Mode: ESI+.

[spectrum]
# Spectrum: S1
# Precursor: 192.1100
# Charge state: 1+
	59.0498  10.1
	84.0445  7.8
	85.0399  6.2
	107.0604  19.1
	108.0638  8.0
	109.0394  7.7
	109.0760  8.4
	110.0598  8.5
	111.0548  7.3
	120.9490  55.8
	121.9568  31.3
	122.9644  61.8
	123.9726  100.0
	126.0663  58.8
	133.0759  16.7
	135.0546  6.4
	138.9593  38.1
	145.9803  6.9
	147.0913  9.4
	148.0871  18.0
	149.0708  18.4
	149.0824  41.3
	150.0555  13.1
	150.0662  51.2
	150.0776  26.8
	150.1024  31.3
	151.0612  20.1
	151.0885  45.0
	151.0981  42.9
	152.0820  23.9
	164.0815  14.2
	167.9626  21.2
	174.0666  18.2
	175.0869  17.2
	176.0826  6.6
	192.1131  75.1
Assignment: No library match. No confident formula. Fragments with one fitting formula: 111.0548 C5H7N2O+, 109.0760 C6H9N2+, 85.0399 C3H5N2O+, 84.0445 C4H6NO+, 59.0498 C3H7O+. Retention time: 6.2 min.

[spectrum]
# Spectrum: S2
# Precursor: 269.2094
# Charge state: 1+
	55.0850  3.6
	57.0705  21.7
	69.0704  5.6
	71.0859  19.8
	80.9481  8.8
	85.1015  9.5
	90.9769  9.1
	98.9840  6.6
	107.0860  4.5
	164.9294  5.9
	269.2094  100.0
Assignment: Best ion formula, uncertain: C16H29O3+. This spectrum alone may not be enough to confirm it. (p = 0.82). Retention time: 5.2 min.
Peaks:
  57.0705 C4H9+
  69.0704 C5H9+
  71.0859 C5H11+ (C11H18O3 lost)
  85.1015 C6H13+ (C10H16O3 lost)
  107.0860 C8H11+ (C8H18O3 lost)
  269.2094 C16H29O3+ precursor

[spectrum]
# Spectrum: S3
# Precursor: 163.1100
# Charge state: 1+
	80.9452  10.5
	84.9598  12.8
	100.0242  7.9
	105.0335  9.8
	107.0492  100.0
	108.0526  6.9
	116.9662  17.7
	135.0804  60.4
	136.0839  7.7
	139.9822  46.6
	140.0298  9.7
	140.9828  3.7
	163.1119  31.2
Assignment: Ion C11H15O+, likely [M+H]+ of C11H14O; structure open. (p = 0.88). Retention time: 3.8 min.
Peaks:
  105.0335 C7H5O+ (C4H10 lost)
  107.0492 C7H7O+ (C4H8 lost)
  135.0804 C9H11O+ (C2H4 lost)
  163.1119 C11H15O+ precursor

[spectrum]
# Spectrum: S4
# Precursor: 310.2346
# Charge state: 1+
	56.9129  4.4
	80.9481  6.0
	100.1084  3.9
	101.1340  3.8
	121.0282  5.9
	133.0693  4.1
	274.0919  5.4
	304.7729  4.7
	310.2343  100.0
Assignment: Ion formula C16H33NNaO3+; adduct and structure open. Another ion of the same compound would help confirm this. Retention time: 4.4 min.

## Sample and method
Instrument: Q Exactive
Run type: blank
Project: ONR MouseStudy
Keywords: Sleep Disruption
Repository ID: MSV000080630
